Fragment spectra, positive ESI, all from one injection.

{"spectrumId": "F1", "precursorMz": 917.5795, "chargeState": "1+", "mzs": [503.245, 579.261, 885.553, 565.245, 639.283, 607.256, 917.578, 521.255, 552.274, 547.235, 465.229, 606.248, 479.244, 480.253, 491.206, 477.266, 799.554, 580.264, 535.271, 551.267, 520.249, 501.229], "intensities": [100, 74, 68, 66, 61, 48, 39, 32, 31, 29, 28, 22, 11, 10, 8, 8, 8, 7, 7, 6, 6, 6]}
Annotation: Ion formula probably C56H77N4O7+. Retention time: 11.7 min.
Structure candidates for C56H76N4O7 [M+H]+, most likely first: 0.27 C=Cc1c(C)c2cc3nc(c4c5nc(cc6[nH]c(cc1[nH]2)c(C)c6CC)C(C)=C5C(=O)OC4(OC)C(=O)OC)C(CCC(=O)OCC=C(C)CCCC(C)CCCC(C)CCCC(C)C)C3C; 0.04 C=Cc1c2[nH]c(c1C)C=C1N=C(C(=C(O)C(=O)OC)C3=NC(=CC4=NC(=C2)C(C)=C4CC)C(C)=C3C(=O)OC)C(CCC(=O)OCC=C(C)CCCC(C)CCCC(C)CCCC(C)C)C1C; 0.69 something else
Annotated peaks: 480.253: C32H34NO3+; 520.249: C34H34NO4+; 547.235: C33H31N4O4+; 551.267: C33H35N4O4+; 565.245: C33H33N4O5+; 579.261: C34H35N4O5+; 606.248: C37H36NO7+; 607.256: C35H35N4O6+; 639.283: C36H39N4O7+; 885.553: C55H73N4O6+ (loss of CH4O); 917.578: precursor

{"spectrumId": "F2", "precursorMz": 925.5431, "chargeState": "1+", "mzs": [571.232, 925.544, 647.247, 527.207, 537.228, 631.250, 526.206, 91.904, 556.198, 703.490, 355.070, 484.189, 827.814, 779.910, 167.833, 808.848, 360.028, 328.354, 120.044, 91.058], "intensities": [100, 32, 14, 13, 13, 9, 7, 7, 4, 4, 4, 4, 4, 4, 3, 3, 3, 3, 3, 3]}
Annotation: Likely formula C55H74N4O7 ([M+Na]+, ion C55H74N4NaO7+). Another ion of the same compound would help confirm this. Retention time: 11.6 min.

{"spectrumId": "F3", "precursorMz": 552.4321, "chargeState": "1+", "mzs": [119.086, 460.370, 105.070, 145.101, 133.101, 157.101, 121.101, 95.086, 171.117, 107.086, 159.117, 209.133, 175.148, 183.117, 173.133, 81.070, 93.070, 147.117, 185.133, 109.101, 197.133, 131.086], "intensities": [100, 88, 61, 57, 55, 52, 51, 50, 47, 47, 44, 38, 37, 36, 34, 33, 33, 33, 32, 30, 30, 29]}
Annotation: By mass alone: 173.133 C13H17+, 171.117 C13H15+, 159.117 C12H15+, 157.101 C12H13+, 147.117 C11H15+, 145.101 C11H13+, 133.101 C10H13+, 131.086 C10H11+, 121.101 C9H13+, 119.086 C9H11+, 109.101 C8H13+, 107.086 C8H11+, 105.070 C8H9+, 95.086 C7H11+, 93.070 C7H9+, 81.070 C6H9+. Formula candidates: C38H54N3+ (score 0.09, explains 100%). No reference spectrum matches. Retention time: 11.2 min.

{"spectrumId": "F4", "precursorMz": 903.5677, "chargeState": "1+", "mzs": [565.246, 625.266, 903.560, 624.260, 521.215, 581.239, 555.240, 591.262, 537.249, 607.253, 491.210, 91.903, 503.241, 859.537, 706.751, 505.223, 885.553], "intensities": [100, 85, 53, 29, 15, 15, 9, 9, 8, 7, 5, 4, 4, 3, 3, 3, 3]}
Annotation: Likely formula C55H74N4O7 ([M+H]+, ion C55H75N4O7+). A better scan would help confirm this. Retention time: 11.6 min.
Annotated peaks: 503.241: C31H35O6+; 521.215: C28H31N3O7+•; 537.249: C32H33N4O4+; 555.240: C34H35O7+; 565.246: C33H33N4O5+; 581.239: C33H33N4O6+; 591.262: C35H35N4O5+; 607.253: C35H35N4O6+; 624.260: C35H36N4O7+•; 625.266: C35H37N4O7+; 903.560: precursor

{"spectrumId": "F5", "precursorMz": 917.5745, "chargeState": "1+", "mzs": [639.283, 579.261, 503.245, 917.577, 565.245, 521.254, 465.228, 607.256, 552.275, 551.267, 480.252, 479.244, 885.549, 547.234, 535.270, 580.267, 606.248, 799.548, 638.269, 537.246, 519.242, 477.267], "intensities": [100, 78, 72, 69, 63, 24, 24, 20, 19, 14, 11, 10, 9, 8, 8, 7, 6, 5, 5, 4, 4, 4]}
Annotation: Ion formula probably C56H77N4O7+. Retention time: 11.2 min.
Structure candidates for C56H76N4O7 [M+H]+, most likely first: 0.27 C=Cc1c(C)c2cc3nc(c4c5nc(cc6[nH]c(cc1[nH]2)c(C)c6CC)C(C)=C5C(=O)OC4(OC)C(=O)OC)C(CCC(=O)OCC=C(C)CCCC(C)CCCC(C)CCCC(C)C)C3C; 0.04 C=Cc1c2[nH]c(c1C)C=C1N=C(C(=C(O)C(=O)OC)C3=NC(=CC4=NC(=C2)C(C)=C4CC)C(C)=C3C(=O)OC)C(CCC(=O)OCC=C(C)CCCC(C)CCCC(C)CCCC(C)C)C1C; 0.69 something else
Annotated peaks: 547.234: C33H31N4O4+; 551.267: C33H35N4O4+; 552.275: C35H38NO5+; 565.245: C33H33N4O5+; 579.261: C34H35N4O5+; 606.248: C37H36NO7+; 607.256: C35H35N4O6+; 639.283: C36H39N4O7+; 885.549: C55H73N4O6+ (loss of CH4O); 917.577: precursor

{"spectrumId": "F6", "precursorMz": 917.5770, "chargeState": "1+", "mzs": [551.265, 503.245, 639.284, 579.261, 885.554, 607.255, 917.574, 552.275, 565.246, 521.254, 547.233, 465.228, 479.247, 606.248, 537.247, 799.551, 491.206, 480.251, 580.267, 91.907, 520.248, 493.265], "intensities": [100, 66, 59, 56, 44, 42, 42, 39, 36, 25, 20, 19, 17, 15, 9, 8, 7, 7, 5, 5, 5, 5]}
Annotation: Ion formula probably C56H77N4O7+. Retention time: 11.7 min.
Structure candidates for C56H76N4O7 [M+H]+, most likely first: 0.27 C=Cc1c(C)c2cc3nc(c4c5nc(cc6[nH]c(cc1[nH]2)c(C)c6CC)C(C)=C5C(=O)OC4(OC)C(=O)OC)C(CCC(=O)OCC=C(C)CCCC(C)CCCC(C)CCCC(C)C)C3C; 0.04 C=Cc1c2[nH]c(c1C)C=C1N=C(C(=C(O)C(=O)OC)C3=NC(=CC4=NC(=C2)C(C)=C4CC)C(C)=C3C(=O)OC)C(CCC(=O)OCC=C(C)CCCC(C)CCCC(C)CCCC(C)C)C1C; 0.69 something else
Annotated peaks: 520.248: C34H34NO4+; 547.233: C33H31N4O4+; 551.265: C33H35N4O4+; 552.275: C35H38NO5+; 565.246: C33H33N4O5+; 579.261: C34H35N4O5+; 606.248: C37H36NO7+; 607.255: C35H35N4O6+; 639.284: C36H39N4O7+; 885.554: C55H73N4O6+ (loss of CH4O); 917.574: precursor

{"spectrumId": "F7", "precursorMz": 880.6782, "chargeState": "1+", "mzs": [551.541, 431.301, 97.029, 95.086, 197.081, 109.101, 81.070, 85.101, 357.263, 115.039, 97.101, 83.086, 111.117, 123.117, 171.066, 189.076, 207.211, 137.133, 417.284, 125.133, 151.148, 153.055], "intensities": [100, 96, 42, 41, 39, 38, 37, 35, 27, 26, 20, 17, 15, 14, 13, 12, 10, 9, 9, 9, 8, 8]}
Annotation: By mass alone: 153.055 C8H9O3+, 151.148 C11H19+, 137.133 C10H17+, 125.133 C9H17+, 123.117 C9H15+, 115.039 C5H7O3+, 111.117 C8H15+, 109.101 C8H13+, 97.101 C7H13+, 97.029 C5H5O2+, 95.086 C7H11+, 85.101 C6H13+, 83.086 C6H11+, 81.070 C6H9+. No confident formula. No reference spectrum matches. Retention time: 11.6 min.

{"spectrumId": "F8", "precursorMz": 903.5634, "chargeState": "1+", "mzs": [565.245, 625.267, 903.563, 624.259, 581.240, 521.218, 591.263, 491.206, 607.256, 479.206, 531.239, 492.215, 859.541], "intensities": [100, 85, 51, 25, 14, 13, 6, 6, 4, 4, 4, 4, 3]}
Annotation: Likely formula C55H74N4O7 ([M+H]+, ion C55H75N4O7+). Likely class: Tetrapyrroles and derivatives. A better scan would help confirm this. Retention time: 11.6 min.
Annotated peaks: 521.218: C31H29N4O4+; 565.245: C33H33N4O5+; 581.240: C33H33N4O6+; 591.263: C35H35N4O5+; 607.256: C35H35N4O6+; 624.259: C35H36N4O7+•; 625.267: C35H37N4O7+; 903.563: precursor

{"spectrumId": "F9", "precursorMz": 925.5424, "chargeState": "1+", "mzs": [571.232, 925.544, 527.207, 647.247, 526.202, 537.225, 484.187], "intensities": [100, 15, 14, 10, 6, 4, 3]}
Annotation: Likely formula C55H74N4O7 ([M+Na]+, ion C55H74N4NaO7+). Another ion of the same compound would help confirm this. Retention time: 11.6 min.
Annotated peaks: 647.247: C35H36N4NaO7+; 925.544: precursor

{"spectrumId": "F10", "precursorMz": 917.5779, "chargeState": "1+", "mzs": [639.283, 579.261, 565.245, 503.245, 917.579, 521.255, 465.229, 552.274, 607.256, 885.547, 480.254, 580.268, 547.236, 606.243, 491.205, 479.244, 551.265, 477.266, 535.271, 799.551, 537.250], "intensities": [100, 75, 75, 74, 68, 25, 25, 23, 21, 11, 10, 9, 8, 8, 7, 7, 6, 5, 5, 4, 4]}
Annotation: Ion formula probably C56H77N4O7+. Retention time: 11.3 min.
Structure candidates for C56H76N4O7 [M+H]+, most likely first: 0.27 C=Cc1c(C)c2cc3nc(c4c5nc(cc6[nH]c(cc1[nH]2)c(C)c6CC)C(C)=C5C(=O)OC4(OC)C(=O)OC)C(CCC(=O)OCC=C(C)CCCC(C)CCCC(C)CCCC(C)C)C3C; 0.04 C=Cc1c2[nH]c(c1C)C=C1N=C(C(=C(O)C(=O)OC)C3=NC(=CC4=NC(=C2)C(C)=C4CC)C(C)=C3C(=O)OC)C(CCC(=O)OCC=C(C)CCCC(C)CCCC(C)CCCC(C)C)C1C; 0.69 something else
Annotated peaks: 480.254: C32H34NO3+; 537.250: C32H33N4O4+; 547.236: C33H31N4O4+; 551.265: C33H35N4O4+; 565.245: C33H33N4O5+; 579.261: C34H35N4O5+; 580.268: C36H38NO6+; 607.256: C35H35N4O6+; 639.283: C36H39N4O7+; 917.579: precursor

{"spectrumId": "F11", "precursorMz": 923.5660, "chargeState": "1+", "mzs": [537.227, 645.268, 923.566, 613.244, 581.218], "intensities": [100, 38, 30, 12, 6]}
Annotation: Likely formula C56H76N4O6 ([M+Na]+, ion C56H76N4NaO6+). Likely class: Tetrapyrroles and derivatives. Another ion of the same compound would help confirm this. Retention time: 11.3 min.
Annotated peaks: 581.218: C34H30N4NaO4+; 613.244: C35H34N4NaO5+; 923.566: precursor

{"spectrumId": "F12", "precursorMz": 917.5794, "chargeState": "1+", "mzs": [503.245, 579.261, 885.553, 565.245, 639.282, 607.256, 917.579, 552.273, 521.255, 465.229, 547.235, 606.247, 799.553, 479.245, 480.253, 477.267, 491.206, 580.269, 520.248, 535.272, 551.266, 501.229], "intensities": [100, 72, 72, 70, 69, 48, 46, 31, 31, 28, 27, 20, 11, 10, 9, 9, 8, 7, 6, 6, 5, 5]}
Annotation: Ion formula probably C56H77N4O7+. Retention time: 11.6 min.
Structure candidates for C56H76N4O7 [M+H]+, most likely first: 0.27 C=Cc1c(C)c2cc3nc(c4c5nc(cc6[nH]c(cc1[nH]2)c(C)c6CC)C(C)=C5C(=O)OC4(OC)C(=O)OC)C(CCC(=O)OCC=C(C)CCCC(C)CCCC(C)CCCC(C)C)C3C; 0.04 C=Cc1c2[nH]c(c1C)C=C1N=C(C(=C(O)C(=O)OC)C3=NC(=CC4=NC(=C2)C(C)=C4CC)C(C)=C3C(=O)OC)C(CCC(=O)OCC=C(C)CCCC(C)CCCC(C)CCCC(C)C)C1C; 0.69 something else
Annotated peaks: 480.253: C32H34NO3+; 547.235: C33H31N4O4+; 551.266: C33H35N4O4+; 565.245: C33H33N4O5+; 579.261: C34H35N4O5+; 580.269: C36H38NO6+; 606.247: C37H36NO7+; 607.256: C35H35N4O6+; 639.282: C36H39N4O7+; 885.553: C55H73N4O6+ (loss of CH4O); 917.579: precursor

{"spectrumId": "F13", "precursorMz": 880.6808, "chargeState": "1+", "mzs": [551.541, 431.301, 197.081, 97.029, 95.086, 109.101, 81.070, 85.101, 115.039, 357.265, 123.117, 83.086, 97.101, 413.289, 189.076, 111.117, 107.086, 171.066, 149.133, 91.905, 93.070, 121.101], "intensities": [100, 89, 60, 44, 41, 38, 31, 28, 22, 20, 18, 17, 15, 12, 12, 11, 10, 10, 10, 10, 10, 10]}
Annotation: By mass alone: 149.133 C11H17+, 123.117 C9H15+, 121.101 C9H13+, 115.039 C5H7O3+, 111.117 C8H15+, 109.101 C8H13+, 107.086 C8H11+, 97.101 C7H13+, 97.029 C5H5O2+, 95.086 C7H11+, 93.070 C7H9+, 85.101 C6H13+, 83.086 C6H11+, 81.070 C6H9+. No confident formula. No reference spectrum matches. Retention time: 11.6 min.

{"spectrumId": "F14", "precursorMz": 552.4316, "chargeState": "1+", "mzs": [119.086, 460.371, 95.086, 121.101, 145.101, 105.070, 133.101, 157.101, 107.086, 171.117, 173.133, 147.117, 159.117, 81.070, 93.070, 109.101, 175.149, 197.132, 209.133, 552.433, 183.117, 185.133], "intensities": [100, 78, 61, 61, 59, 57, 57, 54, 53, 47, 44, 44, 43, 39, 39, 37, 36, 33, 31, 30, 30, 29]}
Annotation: By mass alone: 173.133 C13H17+, 171.117 C13H15+, 159.117 C12H15+, 157.101 C12H13+, 147.117 C11H15+, 145.101 C11H13+, 133.101 C10H13+, 121.101 C9H13+, 119.086 C9H11+, 109.101 C8H13+, 107.086 C8H11+, 105.070 C8H9+, 95.086 C7H11+, 93.070 C7H9+, 81.070 C6H9+. Formula candidates: C38H54N3+ (score 0.09, explains 100%). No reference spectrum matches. Retention time: 11.3 min.

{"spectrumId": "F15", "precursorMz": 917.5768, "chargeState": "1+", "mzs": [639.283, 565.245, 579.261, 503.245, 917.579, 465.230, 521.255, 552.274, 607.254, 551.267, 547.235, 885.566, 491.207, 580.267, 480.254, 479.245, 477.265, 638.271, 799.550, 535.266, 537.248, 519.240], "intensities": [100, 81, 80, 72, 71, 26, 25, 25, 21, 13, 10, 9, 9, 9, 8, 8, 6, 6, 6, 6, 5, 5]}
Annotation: Ion formula probably C56H77N4O7+. Retention time: 11.2 min.
Structure candidates for C56H76N4O7 [M+H]+, most likely first: 0.27 C=Cc1c(C)c2cc3nc(c4c5nc(cc6[nH]c(cc1[nH]2)c(C)c6CC)C(C)=C5C(=O)OC4(OC)C(=O)OC)C(CCC(=O)OCC=C(C)CCCC(C)CCCC(C)CCCC(C)C)C3C; 0.04 C=Cc1c2[nH]c(c1C)C=C1N=C(C(=C(O)C(=O)OC)C3=NC(=CC4=NC(=C2)C(C)=C4CC)C(C)=C3C(=O)OC)C(CCC(=O)OCC=C(C)CCCC(C)CCCC(C)CCCC(C)C)C1C; 0.69 something else
Annotated peaks: 480.254: C32H34NO3+; 547.235: C33H31N4O4+; 551.267: C33H35N4O4+; 565.245: C33H33N4O5+; 579.261: C34H35N4O5+; 607.254: C35H35N4O6+; 639.283: C36H39N4O7+; 917.579: precursor

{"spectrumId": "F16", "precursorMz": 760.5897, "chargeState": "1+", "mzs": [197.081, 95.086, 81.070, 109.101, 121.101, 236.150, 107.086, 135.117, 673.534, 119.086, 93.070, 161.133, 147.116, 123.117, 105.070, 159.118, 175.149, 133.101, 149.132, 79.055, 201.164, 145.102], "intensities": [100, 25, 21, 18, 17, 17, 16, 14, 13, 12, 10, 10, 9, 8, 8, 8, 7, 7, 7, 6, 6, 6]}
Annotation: By mass alone: 161.133 C12H17+, 159.118 C12H15+, 149.132 C11H17+, 145.102 C11H13+, 135.117 C10H15+, 133.101 C10H13+, 123.117 C9H15+, 121.101 C9H13+, 119.086 C9H11+, 109.101 C8H13+, 107.086 C8H11+, 105.070 C8H9+, 95.086 C7H11+, 93.070 C7H9+, 81.070 C6H9+, 79.055 C6H7+. No confident formula. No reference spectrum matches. Retention time: 11.7 min.

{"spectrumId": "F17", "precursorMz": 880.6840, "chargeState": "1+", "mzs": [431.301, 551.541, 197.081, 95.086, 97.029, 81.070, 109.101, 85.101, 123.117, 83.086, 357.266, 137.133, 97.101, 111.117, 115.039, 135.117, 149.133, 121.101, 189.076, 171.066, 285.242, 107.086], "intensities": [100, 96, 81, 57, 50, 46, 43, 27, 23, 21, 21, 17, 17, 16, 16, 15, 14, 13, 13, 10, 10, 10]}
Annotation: By mass alone: 149.133 C11H17+, 137.133 C10H17+, 135.117 C10H15+, 123.117 C9H15+, 121.101 C9H13+, 115.039 C5H7O3+, 111.117 C8H15+, 109.101 C8H13+, 107.086 C8H11+, 97.101 C7H13+, 97.029 C5H5O2+, 95.086 C7H11+, 85.101 C6H13+, 83.086 C6H11+, 81.070 C6H9+. No confident formula. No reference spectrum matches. Retention time: 11.6 min.

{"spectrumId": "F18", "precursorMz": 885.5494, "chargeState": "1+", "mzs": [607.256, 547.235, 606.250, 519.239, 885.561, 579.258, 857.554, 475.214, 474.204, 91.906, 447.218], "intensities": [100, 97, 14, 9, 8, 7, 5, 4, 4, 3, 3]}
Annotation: Likely formula C55H72N4O6 ([M+H]+, ion C55H73N4O6+). Retention time: 11.4 min.
Structure candidates for C55H72N4O6 [M+H]+, most likely first: 0.57 Pheophytin-b, C=Cc1c(C)c2cc3nc(c4c5[nH]c(cc6nc(cc1[nH]2)C(C=O)=C6CC)c(C)c5C(=O)C4C(=O)OC)C(CCC(=O)OCC=C(C)CCCC(C)CCCC(C)CCCC(C)C)C3C; 0.43 something else
Annotated peaks: 519.239: C32H31N4O3+; 547.235: C33H31N4O4+; 579.258: C34H35N4O5+; 606.250: C35H34N4O6+•; 607.256: C35H35N4O6+; 857.554: C54H73N4O5+ (loss of CO); 885.561: precursor

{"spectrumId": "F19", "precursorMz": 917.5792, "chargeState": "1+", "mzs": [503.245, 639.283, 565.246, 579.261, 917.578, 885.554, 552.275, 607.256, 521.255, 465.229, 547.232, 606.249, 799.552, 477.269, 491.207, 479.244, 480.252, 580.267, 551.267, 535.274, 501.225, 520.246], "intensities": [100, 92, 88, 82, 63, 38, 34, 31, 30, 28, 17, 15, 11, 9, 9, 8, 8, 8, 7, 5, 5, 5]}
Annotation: Ion formula probably C56H77N4O7+. Retention time: 11.4 min.
Structure candidates for C56H76N4O7 [M+H]+, most likely first: 0.27 C=Cc1c(C)c2cc3nc(c4c5nc(cc6[nH]c(cc1[nH]2)c(C)c6CC)C(C)=C5C(=O)OC4(OC)C(=O)OC)C(CCC(=O)OCC=C(C)CCCC(C)CCCC(C)CCCC(C)C)C3C; 0.04 C=Cc1c2[nH]c(c1C)C=C1N=C(C(=C(O)C(=O)OC)C3=NC(=CC4=NC(=C2)C(C)=C4CC)C(C)=C3C(=O)OC)C(CCC(=O)OCC=C(C)CCCC(C)CCCC(C)CCCC(C)C)C1C; 0.69 something else
Annotated peaks: 501.225: C31H33O6+; 520.246: C29H34N3O6+; 551.267: C33H35N4O4+; 552.275: C35H38NO5+; 565.246: C33H33N4O5+; 579.261: C34H35N4O5+; 606.249: C37H36NO7+; 607.256: C35H35N4O6+; 639.283: C36H39N4O7+; 885.554: C55H73N4O6+ (loss of CH4O); 917.578: precursor

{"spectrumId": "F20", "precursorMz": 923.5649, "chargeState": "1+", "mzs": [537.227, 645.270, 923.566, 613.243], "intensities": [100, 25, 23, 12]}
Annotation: Likely formula C56H76N4O6 ([M+Na]+, ion C56H76N4NaO6+). Another ion of the same compound would help confirm this. Retention time: 11.2 min.
Annotated peaks: 613.243: C35H34N4NaO5+; 923.566: precursor

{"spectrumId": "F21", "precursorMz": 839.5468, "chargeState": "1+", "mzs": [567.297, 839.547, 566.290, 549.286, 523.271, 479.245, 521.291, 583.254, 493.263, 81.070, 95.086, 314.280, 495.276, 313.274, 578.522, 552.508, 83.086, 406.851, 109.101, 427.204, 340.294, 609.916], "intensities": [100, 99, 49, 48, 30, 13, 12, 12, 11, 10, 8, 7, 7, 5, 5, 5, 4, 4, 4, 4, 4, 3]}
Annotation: By mass alone: 95.086 C7H11+, 81.070 C6H9+. No confident formula. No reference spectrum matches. Retention time: 11.6 min.

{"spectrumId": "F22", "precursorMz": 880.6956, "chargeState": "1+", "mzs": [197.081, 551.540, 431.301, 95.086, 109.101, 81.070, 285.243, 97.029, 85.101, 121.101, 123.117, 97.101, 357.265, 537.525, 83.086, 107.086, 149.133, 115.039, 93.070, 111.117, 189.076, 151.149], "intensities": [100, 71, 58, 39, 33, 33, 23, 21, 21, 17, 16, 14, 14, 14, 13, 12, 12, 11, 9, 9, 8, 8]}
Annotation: Ion formula probably C53H95NNaO7+. Another ion of the same compound would help confirm this. Retention time: 11.7 min.
Annotated peaks: 81.070: C6H9+; 83.086: C6H11+; 85.101: C6H13+; 93.070: C7H9+; 95.086: C7H11+; 97.029: C5H5O2+; 97.101: C7H13+; 107.086: C8H11+; 109.101: C8H13+; 111.117: C8H15+; 115.039: C5H7O3+; 121.101: C9H13+; 123.117: C9H15+; 149.133: C11H17+; 151.149: C11H19+; 189.076: C8H13O5+; 197.081: C10H13O4+; 285.243: C17H33O3+; 357.265: C20H37O5+; 537.525: C35H69O3+; 551.540: C36H71O3+

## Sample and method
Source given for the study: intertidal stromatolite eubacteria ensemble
Mass spectrometer: Q Exactive
Preparation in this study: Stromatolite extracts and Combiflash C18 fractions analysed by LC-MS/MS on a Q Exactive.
Material: stromatolite
Setting: intertidal pool
Flag: 3
Project: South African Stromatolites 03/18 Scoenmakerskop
